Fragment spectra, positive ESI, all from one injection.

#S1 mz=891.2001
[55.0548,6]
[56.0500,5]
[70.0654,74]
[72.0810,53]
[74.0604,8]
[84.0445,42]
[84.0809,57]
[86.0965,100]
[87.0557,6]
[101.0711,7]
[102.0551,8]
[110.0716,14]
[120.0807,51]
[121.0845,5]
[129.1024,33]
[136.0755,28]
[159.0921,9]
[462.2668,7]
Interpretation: Low-mass fragments fit 159.0921 C10H11N2+, 129.1024 C6H13N2O+, 120.0807 C8H10N+, 102.0551 C4H8NO2+, 101.0711 C4H9N2O+, 87.0557 C3H7N2O+, 86.0965 C5H12N+, 84.0809 C5H10N+, 84.0445 C4H6NO+, 74.0604 C3H8NO+, 72.0810 C4H10N+, 70.0654 C4H8N+, 56.0500 C3H6N+, 55.0548 C4H7+. No formula scored well. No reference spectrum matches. tR 249 s.

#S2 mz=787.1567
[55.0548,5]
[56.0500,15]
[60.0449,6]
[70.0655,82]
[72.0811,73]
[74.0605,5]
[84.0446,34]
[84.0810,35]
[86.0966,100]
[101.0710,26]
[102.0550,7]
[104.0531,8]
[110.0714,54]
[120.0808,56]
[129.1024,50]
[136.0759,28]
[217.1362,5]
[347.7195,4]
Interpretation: Low-mass fragments fit 136.0759 C8H10NO+, 129.1024 C6H13N2O+, 120.0808 C8H10N+, 110.0714 C5H8N3+, 102.0550 C4H8NO2+, 101.0710 C4H9N2O+, 86.0966 C5H12N+, 84.0810 C5H10N+, 84.0446 C4H6NO+, 74.0605 C3H8NO+, 72.0811 C4H10N+, 70.0655 C4H8N+, 60.0449 C2H6NO+, 56.0500 C3H6N+. No formula scored well. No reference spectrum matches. tR 234 s.

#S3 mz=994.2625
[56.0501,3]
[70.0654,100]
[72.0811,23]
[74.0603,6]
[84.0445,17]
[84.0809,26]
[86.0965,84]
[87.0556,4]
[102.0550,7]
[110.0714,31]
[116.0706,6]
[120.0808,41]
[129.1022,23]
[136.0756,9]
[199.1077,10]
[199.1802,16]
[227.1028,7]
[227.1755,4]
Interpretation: Low-mass fragments fit 120.0808 C8H10N+, 116.0706 C5H10NO2+, 110.0714 C5H8N3+, 102.0550 C4H8NO2+, 86.0965 C5H12N+, 84.0809 C5H10N+, 84.0445 C4H6NO+, 74.0603 C3H8NO+, 72.0811 C4H10N+, 70.0654 C4H8N+. No formula scored well. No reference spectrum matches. tR 251 s.

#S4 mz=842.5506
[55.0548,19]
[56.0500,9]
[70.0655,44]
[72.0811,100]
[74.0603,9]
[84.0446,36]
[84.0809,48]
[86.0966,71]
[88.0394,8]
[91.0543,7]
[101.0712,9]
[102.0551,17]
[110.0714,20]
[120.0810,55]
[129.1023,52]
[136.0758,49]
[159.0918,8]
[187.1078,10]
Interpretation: Low-mass fragments fit 159.0918 C10H11N2+, 136.0758 C8H10NO+, 129.1023 C6H13N2O+, 120.0810 C8H10N+, 110.0714 C5H8N3+, 102.0551 C4H8NO2+, 101.0712 C4H9N2O+, 91.0543 C7H7+, 88.0394 C3H6NO2+, 86.0966 C5H12N+, 84.0809 C5H10N+, 84.0446 C4H6NO+, 74.0603 C3H8NO+, 72.0811 C4H10N+, 70.0655 C4H8N+, 56.0500 C3H6N+, 55.0548 C4H7+. No formula scored well. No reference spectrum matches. tR 258 s.

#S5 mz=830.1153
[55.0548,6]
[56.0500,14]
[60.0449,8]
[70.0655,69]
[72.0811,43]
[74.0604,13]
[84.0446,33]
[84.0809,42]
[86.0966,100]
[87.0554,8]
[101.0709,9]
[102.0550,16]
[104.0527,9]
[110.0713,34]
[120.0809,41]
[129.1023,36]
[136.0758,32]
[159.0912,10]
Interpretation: Low-mass fragments fit 159.0912 C10H11N2+, 136.0758 C8H10NO+, 129.1023 C6H13N2O+, 120.0809 C8H10N+, 110.0713 C5H8N3+, 102.0550 C4H8NO2+, 101.0709 C4H9N2O+, 87.0554 C3H7N2O+, 86.0966 C5H12N+, 84.0809 C5H10N+, 84.0446 C4H6NO+, 74.0604 C3H8NO+, 72.0811 C4H10N+, 70.0655 C4H8N+, 60.0449 C2H6NO+, 56.0500 C3H6N+, 55.0548 C4H7+. No formula scored well. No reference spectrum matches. tR 272 s.

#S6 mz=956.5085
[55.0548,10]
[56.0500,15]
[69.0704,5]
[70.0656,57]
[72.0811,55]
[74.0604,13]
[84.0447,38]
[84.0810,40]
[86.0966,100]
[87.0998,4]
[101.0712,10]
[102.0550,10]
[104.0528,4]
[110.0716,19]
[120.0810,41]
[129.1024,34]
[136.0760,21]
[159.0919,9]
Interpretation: Low-mass fragments fit 159.0919 C10H11N2+, 136.0760 C8H10NO+, 129.1024 C6H13N2O+, 120.0810 C8H10N+, 102.0550 C4H8NO2+, 101.0712 C4H9N2O+, 86.0966 C5H12N+, 84.0810 C5H10N+, 84.0447 C4H6NO+, 74.0604 C3H8NO+, 72.0811 C4H10N+, 70.0656 C4H8N+, 56.0500 C3H6N+, 55.0548 C4H7+. No formula scored well. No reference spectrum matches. tR 308 s.

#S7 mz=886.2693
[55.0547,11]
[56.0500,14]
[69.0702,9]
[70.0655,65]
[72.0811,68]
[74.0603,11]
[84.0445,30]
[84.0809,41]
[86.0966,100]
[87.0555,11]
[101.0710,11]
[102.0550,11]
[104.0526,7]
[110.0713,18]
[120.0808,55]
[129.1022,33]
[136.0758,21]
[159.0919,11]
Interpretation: Low-mass fragments fit 159.0919 C10H11N2+, 136.0758 C8H10NO+, 129.1022 C6H13N2O+, 120.0808 C8H10N+, 110.0713 C5H8N3+, 102.0550 C4H8NO2+, 101.0710 C4H9N2O+, 87.0555 C3H7N2O+, 86.0966 C5H12N+, 84.0809 C5H10N+, 84.0445 C4H6NO+, 74.0603 C3H8NO+, 72.0811 C4H10N+, 70.0655 C4H8N+, 69.0702 C5H9+, 56.0500 C3H6N+, 55.0547 C4H7+. No formula scored well. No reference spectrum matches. tR 281 s.

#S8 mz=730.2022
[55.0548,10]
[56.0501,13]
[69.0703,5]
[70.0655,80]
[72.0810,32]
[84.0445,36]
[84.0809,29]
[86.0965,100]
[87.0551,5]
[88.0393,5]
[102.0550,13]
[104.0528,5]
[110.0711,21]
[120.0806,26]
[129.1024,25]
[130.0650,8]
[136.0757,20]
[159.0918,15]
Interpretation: Low-mass fragments fit 159.0918 C10H11N2+, 136.0757 C8H10NO+, 130.0650 C9H8N+, 129.1024 C6H13N2O+, 120.0806 C8H10N+, 110.0711 C5H8N3+, 102.0550 C4H8NO2+, 86.0965 C5H12N+, 84.0809 C5H10N+, 84.0445 C4H6NO+, 72.0810 C4H10N+, 70.0655 C4H8N+, 56.0501 C3H6N+, 55.0548 C4H7+. No formula scored well. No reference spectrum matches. tR 292 s.

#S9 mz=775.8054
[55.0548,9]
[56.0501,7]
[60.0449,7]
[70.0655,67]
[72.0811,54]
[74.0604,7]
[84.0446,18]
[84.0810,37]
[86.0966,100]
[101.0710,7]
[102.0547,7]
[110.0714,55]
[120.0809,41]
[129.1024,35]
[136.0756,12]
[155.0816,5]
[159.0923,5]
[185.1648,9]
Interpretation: Low-mass fragments fit 159.0923 C10H11N2+, 155.0816 C7H11N2O2+, 129.1024 C6H13N2O+, 120.0809 C8H10N+, 110.0714 C5H8N3+, 102.0547 C4H8NO2+, 101.0710 C4H9N2O+, 86.0966 C5H12N+, 84.0810 C5H10N+, 84.0446 C4H6NO+, 74.0604 C3H8NO+, 72.0811 C4H10N+, 70.0655 C4H8N+, 60.0449 C2H6NO+, 56.0501 C3H6N+, 55.0548 C4H7+. No formula scored well. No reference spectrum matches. tR 262 s.

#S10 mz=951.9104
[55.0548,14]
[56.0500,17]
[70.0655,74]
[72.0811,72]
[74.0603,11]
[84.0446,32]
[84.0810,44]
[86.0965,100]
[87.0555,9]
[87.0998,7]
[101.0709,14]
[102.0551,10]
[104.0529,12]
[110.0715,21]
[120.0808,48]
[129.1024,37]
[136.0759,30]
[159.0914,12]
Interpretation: Low-mass fragments fit 159.0914 C10H11N2+, 136.0759 C8H10NO+, 129.1024 C6H13N2O+, 120.0808 C8H10N+, 102.0551 C4H8NO2+, 101.0709 C4H9N2O+, 87.0555 C3H7N2O+, 86.0965 C5H12N+, 84.0810 C5H10N+, 84.0446 C4H6NO+, 74.0603 C3H8NO+, 72.0811 C4H10N+, 70.0655 C4H8N+, 56.0500 C3H6N+, 55.0548 C4H7+. No formula scored well. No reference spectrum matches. tR 281 s.

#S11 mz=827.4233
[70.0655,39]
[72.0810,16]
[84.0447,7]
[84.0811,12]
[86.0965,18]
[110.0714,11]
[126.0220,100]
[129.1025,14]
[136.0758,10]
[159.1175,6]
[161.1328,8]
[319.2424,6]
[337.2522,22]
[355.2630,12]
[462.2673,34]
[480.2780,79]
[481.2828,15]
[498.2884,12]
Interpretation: Low-mass fragments fit 161.1328 C12H17+, 159.1175 C12H15+, 136.0758 C8H10NO+, 129.1025 C6H13N2O+, 110.0714 C5H8N3+, 86.0965 C5H12N+, 84.0811 C5H10N+, 84.0447 C4H6NO+, 72.0810 C4H10N+, 70.0655 C4H8N+. No formula scored well. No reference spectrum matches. tR 209 s.

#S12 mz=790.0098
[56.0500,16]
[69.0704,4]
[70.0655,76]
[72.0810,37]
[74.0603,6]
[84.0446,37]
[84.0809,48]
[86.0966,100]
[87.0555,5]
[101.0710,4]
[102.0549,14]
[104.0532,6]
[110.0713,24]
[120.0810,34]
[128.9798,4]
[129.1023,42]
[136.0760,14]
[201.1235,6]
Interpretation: Low-mass fragments fit 136.0760 C8H10NO+, 129.1023 C6H13N2O+, 120.0810 C8H10N+, 110.0713 C5H8N3+, 102.0549 C4H8NO2+, 87.0555 C3H7N2O+, 86.0966 C5H12N+, 84.0809 C5H10N+, 84.0446 C4H6NO+, 74.0603 C3H8NO+, 72.0810 C4H10N+, 70.0655 C4H8N+, 56.0500 C3H6N+. No formula scored well. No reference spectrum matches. tR 243 s.

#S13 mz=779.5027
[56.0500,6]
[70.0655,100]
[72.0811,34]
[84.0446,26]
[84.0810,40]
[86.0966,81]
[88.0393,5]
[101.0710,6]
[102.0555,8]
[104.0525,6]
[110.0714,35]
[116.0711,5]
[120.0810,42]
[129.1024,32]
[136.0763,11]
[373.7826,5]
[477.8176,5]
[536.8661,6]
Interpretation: Low-mass fragments fit 136.0763 C8H10NO+, 129.1024 C6H13N2O+, 120.0810 C8H10N+, 116.0711 C5H10NO2+, 110.0714 C5H8N3+, 102.0555 C4H8NO2+, 101.0710 C4H9N2O+, 88.0393 C3H6NO2+, 86.0966 C5H12N+, 84.0810 C5H10N+, 84.0446 C4H6NO+, 72.0811 C4H10N+, 70.0655 C4H8N+, 56.0500 C3H6N+. No formula scored well. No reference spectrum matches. tR 235 s.

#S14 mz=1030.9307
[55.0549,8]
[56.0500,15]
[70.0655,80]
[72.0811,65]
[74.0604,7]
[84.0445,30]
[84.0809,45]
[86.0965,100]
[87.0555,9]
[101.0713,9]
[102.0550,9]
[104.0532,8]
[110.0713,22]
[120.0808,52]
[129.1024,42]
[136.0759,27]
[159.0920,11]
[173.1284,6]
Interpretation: Low-mass fragments fit 159.0920 C10H11N2+, 136.0759 C8H10NO+, 129.1024 C6H13N2O+, 120.0808 C8H10N+, 110.0713 C5H8N3+, 102.0550 C4H8NO2+, 101.0713 C4H9N2O+, 87.0555 C3H7N2O+, 86.0965 C5H12N+, 84.0809 C5H10N+, 84.0445 C4H6NO+, 74.0604 C3H8NO+, 72.0811 C4H10N+, 70.0655 C4H8N+, 56.0500 C3H6N+, 55.0549 C4H7+. No formula scored well. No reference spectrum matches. tR 275 s.

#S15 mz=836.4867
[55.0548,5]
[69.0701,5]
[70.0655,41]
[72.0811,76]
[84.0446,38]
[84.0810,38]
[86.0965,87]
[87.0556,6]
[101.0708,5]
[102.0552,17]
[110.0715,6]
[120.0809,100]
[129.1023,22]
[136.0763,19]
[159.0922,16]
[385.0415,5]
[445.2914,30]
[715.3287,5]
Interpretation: Low-mass fragments fit 159.0922 C10H11N2+, 136.0763 C8H10NO+, 129.1023 C6H13N2O+, 120.0809 C8H10N+, 102.0552 C4H8NO2+, 87.0556 C3H7N2O+, 86.0965 C5H12N+, 84.0810 C5H10N+, 84.0446 C4H6NO+, 72.0811 C4H10N+, 70.0655 C4H8N+, 55.0548 C4H7+. No formula scored well. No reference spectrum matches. tR 344 s.

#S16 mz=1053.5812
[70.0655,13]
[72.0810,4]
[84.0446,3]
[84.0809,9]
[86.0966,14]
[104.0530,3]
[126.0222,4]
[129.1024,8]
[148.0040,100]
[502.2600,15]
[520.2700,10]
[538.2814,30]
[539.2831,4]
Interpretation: Low-mass fragments fit 129.1024 C6H13N2O+, 86.0966 C5H12N+, 84.0809 C5H10N+, 70.0655 C4H8N+. No formula scored well. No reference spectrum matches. tR 227 s.

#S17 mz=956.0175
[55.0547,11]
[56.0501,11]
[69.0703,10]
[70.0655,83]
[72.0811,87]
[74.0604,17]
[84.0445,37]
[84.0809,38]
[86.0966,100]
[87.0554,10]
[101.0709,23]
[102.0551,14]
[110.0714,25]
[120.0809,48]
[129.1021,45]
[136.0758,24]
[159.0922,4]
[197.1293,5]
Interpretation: Low-mass fragments fit 136.0758 C8H10NO+, 120.0809 C8H10N+, 110.0714 C5H8N3+, 102.0551 C4H8NO2+, 101.0709 C4H9N2O+, 87.0554 C3H7N2O+, 86.0966 C5H12N+, 84.0809 C5H10N+, 84.0445 C4H6NO+, 74.0604 C3H8NO+, 72.0811 C4H10N+, 70.0655 C4H8N+, 69.0703 C5H9+, 56.0501 C3H6N+, 55.0547 C4H7+. No formula scored well. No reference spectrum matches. tR 317 s.

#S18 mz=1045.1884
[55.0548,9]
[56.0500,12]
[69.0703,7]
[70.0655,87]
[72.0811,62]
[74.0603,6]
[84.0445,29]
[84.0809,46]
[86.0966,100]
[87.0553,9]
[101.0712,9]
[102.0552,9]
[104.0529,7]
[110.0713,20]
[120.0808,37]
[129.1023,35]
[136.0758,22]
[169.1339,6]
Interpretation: Low-mass fragments fit 169.1339 C9H17N2O+, 136.0758 C8H10NO+, 129.1023 C6H13N2O+, 120.0808 C8H10N+, 110.0713 C5H8N3+, 102.0552 C4H8NO2+, 101.0712 C4H9N2O+, 87.0553 C3H7N2O+, 86.0966 C5H12N+, 84.0809 C5H10N+, 84.0445 C4H6NO+, 74.0603 C3H8NO+, 72.0811 C4H10N+, 70.0655 C4H8N+, 69.0703 C5H9+, 56.0500 C3H6N+, 55.0548 C4H7+. No formula scored well. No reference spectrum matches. tR 275 s.

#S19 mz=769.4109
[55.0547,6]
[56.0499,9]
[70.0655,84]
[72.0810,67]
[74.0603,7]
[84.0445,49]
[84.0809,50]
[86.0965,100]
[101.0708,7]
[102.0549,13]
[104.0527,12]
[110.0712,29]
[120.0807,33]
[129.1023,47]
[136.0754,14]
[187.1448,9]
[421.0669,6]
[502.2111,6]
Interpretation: Low-mass fragments fit 129.1023 C6H13N2O+, 120.0807 C8H10N+, 110.0712 C5H8N3+, 102.0549 C4H8NO2+, 101.0708 C4H9N2O+, 86.0965 C5H12N+, 84.0809 C5H10N+, 84.0445 C4H6NO+, 74.0603 C3H8NO+, 72.0810 C4H10N+, 70.0655 C4H8N+, 56.0499 C3H6N+, 55.0547 C4H7+. No formula scored well. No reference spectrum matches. tR 337 s.

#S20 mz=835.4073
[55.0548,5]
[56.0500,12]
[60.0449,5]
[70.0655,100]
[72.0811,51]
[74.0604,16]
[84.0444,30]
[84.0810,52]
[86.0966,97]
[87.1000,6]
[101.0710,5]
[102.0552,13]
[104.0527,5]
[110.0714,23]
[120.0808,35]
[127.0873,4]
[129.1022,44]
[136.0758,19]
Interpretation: Low-mass fragments fit 136.0758 C8H10NO+, 129.1022 C6H13N2O+, 120.0808 C8H10N+, 110.0714 C5H8N3+, 102.0552 C4H8NO2+, 86.0966 C5H12N+, 84.0810 C5H10N+, 84.0444 C4H6NO+, 74.0604 C3H8NO+, 72.0811 C4H10N+, 70.0655 C4H8N+, 56.0500 C3H6N+. No formula scored well. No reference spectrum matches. tR 239 s.

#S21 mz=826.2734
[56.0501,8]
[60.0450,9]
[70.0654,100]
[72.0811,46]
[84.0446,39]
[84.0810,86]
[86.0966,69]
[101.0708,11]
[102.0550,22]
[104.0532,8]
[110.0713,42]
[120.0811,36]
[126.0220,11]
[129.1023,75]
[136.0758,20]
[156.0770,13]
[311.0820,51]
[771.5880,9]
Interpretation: Low-mass fragments fit 156.0770 C6H10N3O2+, 136.0758 C8H10NO+, 129.1023 C6H13N2O+, 120.0811 C8H10N+, 110.0713 C5H8N3+, 102.0550 C4H8NO2+, 101.0708 C4H9N2O+, 86.0966 C5H12N+, 84.0810 C5H10N+, 84.0446 C4H6NO+, 72.0811 C4H10N+, 70.0654 C4H8N+, 60.0450 C2H6NO+, 56.0501 C3H6N+. No formula scored well. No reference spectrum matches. tR 225 s.

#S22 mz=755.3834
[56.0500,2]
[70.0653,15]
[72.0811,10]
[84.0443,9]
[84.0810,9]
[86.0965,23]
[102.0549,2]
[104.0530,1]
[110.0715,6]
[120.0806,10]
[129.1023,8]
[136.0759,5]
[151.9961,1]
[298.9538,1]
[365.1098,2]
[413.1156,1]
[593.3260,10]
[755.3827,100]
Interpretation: Low-mass fragments fit 136.0759 C8H10NO+, 129.1023 C6H13N2O+, 120.0806 C8H10N+, 102.0549 C4H8NO2+, 86.0965 C5H12N+, 84.0810 C5H10N+, 84.0443 C4H6NO+, 72.0811 C4H10N+, 70.0653 C4H8N+, 56.0500 C3H6N+. No formula scored well. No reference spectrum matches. tR 244 s.

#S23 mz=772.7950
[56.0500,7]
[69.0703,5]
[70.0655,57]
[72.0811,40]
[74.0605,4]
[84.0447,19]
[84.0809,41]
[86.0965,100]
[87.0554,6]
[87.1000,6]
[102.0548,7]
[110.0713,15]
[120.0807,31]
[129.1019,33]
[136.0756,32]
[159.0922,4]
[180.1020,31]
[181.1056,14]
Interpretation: Low-mass fragments fit 120.0807 C8H10N+, 110.0713 C5H8N3+, 102.0548 C4H8NO2+, 87.0554 C3H7N2O+, 86.0965 C5H12N+, 84.0809 C5H10N+, 84.0447 C4H6NO+, 72.0811 C4H10N+, 70.0655 C4H8N+, 56.0500 C3H6N+. No formula scored well. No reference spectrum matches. tR 260 s.

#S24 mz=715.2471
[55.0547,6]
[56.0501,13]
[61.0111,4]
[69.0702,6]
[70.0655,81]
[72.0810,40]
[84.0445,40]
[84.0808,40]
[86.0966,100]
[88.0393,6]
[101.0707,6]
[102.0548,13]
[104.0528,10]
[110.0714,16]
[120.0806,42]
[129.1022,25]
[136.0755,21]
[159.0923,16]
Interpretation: Low-mass fragments fit 159.0923 C10H11N2+, 129.1022 C6H13N2O+, 120.0806 C8H10N+, 110.0714 C5H8N3+, 102.0548 C4H8NO2+, 101.0707 C4H9N2O+, 88.0393 C3H6NO2+, 86.0966 C5H12N+, 84.0808 C5H10N+, 84.0445 C4H6NO+, 72.0810 C4H10N+, 70.0655 C4H8N+, 69.0702 C5H9+, 56.0501 C3H6N+, 55.0547 C4H7+. No formula scored well. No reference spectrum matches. tR 293 s.

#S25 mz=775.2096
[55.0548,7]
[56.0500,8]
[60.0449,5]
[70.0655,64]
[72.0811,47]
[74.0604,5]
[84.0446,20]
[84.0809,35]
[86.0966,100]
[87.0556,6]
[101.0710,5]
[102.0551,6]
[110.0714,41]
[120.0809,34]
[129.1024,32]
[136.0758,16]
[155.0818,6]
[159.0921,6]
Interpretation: Low-mass fragments fit 159.0921 C10H11N2+, 155.0818 C7H11N2O2+, 136.0758 C8H10NO+, 129.1024 C6H13N2O+, 120.0809 C8H10N+, 110.0714 C5H8N3+, 102.0551 C4H8NO2+, 101.0710 C4H9N2O+, 87.0556 C3H7N2O+, 86.0966 C5H12N+, 84.0809 C5H10N+, 84.0446 C4H6NO+, 74.0604 C3H8NO+, 72.0811 C4H10N+, 70.0655 C4H8N+, 60.0449 C2H6NO+, 56.0500 C3H6N+, 55.0548 C4H7+. No formula scored well. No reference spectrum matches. tR 264 s.
